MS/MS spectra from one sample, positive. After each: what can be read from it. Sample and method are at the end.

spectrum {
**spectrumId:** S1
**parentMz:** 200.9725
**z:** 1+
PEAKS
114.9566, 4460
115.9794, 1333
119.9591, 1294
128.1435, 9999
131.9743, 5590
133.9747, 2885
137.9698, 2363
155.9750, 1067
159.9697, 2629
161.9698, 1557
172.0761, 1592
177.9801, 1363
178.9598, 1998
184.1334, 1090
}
Likely inorganic or metal-containing ion. A better scan would help confirm this. Eluted at 8.2 min.

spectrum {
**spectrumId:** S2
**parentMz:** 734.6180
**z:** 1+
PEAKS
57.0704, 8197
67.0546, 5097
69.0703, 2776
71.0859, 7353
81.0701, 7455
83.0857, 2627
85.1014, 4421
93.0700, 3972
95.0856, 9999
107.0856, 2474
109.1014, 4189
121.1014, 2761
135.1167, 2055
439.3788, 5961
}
Ranked ion formulas (unconfirmed): C40H85N3O6P+ (97% of fragment height). By mass alone: 135.1167 C10H15+, 121.1014 C9H13+, 109.1014 C8H13+, 107.0856 C8H11+, 95.0856 C7H11+, 93.0700 C7H9+, 85.1014 C6H13+, 83.0857 C6H11+, 81.0701 C6H9+, 71.0859 C5H11+, 69.0703 C5H9+, 67.0546 C5H7+, 57.0704 C4H9+. Eluted at 8.0 min.

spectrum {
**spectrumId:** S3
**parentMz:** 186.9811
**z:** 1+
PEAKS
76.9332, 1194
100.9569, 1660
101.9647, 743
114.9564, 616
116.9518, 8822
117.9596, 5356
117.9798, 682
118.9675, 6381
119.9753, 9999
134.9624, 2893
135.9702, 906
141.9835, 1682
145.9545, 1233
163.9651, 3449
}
Likely inorganic or metal-containing ion. Eluted at 8.2 min.

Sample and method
Mass spectrometer: Q Exactive
Run details: run type: blank; method: solvent blank
Keywords: Human milk, Breastmilk
Accession: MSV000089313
